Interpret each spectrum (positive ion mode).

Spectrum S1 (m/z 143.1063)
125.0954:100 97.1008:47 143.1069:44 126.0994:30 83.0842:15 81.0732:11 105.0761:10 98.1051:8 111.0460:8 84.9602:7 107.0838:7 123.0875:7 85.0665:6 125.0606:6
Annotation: Likely formula C8H14O2 ([M+H]+, ion C8H15O2+). A better scan would help confirm this. (p = 0.91). tR 3.6 min.
Annotated peaks: m/z 97.1008 C7H13+ loss of CH2O2 | m/z 125.0954 C8H13O+ loss of H2O | m/z 143.1069 C8H15O2+ (precursor)
Candidates for C8H14O2 [M+H]+, with the chance of each: gamma-Octanolactone, CCCCC1CCC(=O)O1 9% | 3,6-Octanedione, CCC(=O)CCC(=O)CC 4% | 6-methylheptane-2,5-dione, CC(=O)CCC(=O)C(C)C 3% | 3-methylheptane-2,6-dione, CC(=O)CCC(C)C(C)=O 3% | 2,5-Octanedione, CCCC(=O)CCC(C)=O 3% | something else 78%

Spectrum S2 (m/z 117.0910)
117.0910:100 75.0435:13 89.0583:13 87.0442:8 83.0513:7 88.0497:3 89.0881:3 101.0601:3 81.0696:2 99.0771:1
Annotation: Ion formula C6H13O2+; adduct and structure open. A better scan would help confirm this. tR 3.7 min.

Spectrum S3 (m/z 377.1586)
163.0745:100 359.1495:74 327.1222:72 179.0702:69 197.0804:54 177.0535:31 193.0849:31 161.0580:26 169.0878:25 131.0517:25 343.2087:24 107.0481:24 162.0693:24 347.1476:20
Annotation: Likely formula C20H24O7 ([M+H]+, ion C20H25O7+). (p = 0.78). tR 3.7 min.
Annotated peaks: m/z 107.0481 C7H7O+ | m/z 163.0745 C10H11O2+ | m/z 177.0535 C10H9O3+ | m/z 179.0702 C10H11O3+ | m/z 193.0849 C11H13O3+ | m/z 197.0804 C10H13O4+ | m/z 327.1222 C19H19O5+ loss of CH6O2 | m/z 347.1476 C19H23O6+ loss of CH2O | m/z 359.1495 C20H23O6+ loss of H2O

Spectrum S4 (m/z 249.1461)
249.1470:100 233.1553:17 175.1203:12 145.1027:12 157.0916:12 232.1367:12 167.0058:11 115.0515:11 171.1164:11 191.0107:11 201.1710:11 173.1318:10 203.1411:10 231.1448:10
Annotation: Best ion formula, uncertain: C13H22NaO3+. A better scan would help confirm this. tR 3.8 min.

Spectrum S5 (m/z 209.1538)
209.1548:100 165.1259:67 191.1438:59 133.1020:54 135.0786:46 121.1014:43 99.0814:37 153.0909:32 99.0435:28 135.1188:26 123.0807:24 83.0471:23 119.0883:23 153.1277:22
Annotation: Ion formula C13H21O2+; adduct and structure open. tR 3.8 min.

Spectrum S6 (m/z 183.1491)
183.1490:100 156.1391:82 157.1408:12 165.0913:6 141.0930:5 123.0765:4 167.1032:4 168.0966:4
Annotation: Likely formula C10H18N2O ([M+H]+, ion C10H19N2O+). A better scan would help confirm this. (p = 0.92). tR 3.9 min.
Annotated peaks: m/z 156.1391 C9H18NO+ loss of HCN | m/z 183.1490 C10H19N2O+ (precursor)

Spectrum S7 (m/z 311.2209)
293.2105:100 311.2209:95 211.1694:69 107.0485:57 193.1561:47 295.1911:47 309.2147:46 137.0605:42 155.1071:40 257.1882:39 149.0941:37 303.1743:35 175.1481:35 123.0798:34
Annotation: Best ion formula, uncertain: C18H31O4+. tR 3.9 min.

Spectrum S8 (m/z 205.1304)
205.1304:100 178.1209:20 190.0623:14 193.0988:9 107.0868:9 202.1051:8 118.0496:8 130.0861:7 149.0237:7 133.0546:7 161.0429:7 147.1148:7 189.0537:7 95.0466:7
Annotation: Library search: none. No formula scored well. Fragments with one fitting formula: 118.0496 C4H8NO3+. tR 4.0 min.

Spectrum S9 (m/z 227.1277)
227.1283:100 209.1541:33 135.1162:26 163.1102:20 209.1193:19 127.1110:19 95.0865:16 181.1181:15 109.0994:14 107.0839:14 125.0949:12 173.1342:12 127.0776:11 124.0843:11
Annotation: Ion formula C12H19O4+; adduct and structure open. tR 4.0 min.

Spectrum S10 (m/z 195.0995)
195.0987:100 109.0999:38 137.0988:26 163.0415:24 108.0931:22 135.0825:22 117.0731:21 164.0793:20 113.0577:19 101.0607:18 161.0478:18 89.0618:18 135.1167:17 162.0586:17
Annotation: Best ion formula, uncertain: C9H16NaO3+. tR 4.0 min.

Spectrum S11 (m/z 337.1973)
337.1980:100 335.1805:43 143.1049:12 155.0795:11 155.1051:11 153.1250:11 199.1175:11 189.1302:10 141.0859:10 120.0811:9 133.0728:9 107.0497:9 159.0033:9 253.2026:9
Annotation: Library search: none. No formula scored well. Fragments with one fitting formula: 120.0811 C8H10N+, 107.0497 C7H7O+. Commonly read as 120.0811 (phenylalanine immonium), though other structures fit. tR 4.0 min.

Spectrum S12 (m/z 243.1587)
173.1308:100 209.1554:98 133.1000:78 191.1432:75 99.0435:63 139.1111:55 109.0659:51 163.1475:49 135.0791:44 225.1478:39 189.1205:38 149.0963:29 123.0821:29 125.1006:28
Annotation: Best ion formula, uncertain: C13H23O4+. A better scan would help confirm this. tR 4.0 min.

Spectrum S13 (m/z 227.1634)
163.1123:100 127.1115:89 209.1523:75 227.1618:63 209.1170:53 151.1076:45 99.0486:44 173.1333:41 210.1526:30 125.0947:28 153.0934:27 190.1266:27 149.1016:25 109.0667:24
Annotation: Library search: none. Formula candidates: C13H23O3+ (29% of fragment height). Under C13H23O3+: main product ions: 209.1523 C13H21O2+, 173.1333 C13H17+, 163.1123 C11H15O+, 127.1115 C8H15O+. Neutral losses: H2O to 209.1523. tR 4.0 min.

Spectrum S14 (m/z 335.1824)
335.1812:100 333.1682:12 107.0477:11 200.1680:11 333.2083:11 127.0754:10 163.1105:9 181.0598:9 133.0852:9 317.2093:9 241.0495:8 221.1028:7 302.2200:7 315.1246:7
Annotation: Best ion formula, uncertain: C17H28NaO5+. A better scan would help confirm this. tR 4.0 min.

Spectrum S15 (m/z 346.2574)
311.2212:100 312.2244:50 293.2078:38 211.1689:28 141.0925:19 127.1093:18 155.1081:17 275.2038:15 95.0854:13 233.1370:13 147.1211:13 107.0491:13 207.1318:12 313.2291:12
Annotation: Best ion formula, uncertain: C18H36NO5+. A better scan would help confirm this. tR 4.1 min.

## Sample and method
Listed for the study as a whole: Homo sapiens, environmental samples
Mass spectrometer: maXis
Preparation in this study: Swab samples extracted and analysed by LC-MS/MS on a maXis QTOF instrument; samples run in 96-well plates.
Sample metadata: material: house floor surface
Dataset: Amazon skin and environmental samples
MassIVE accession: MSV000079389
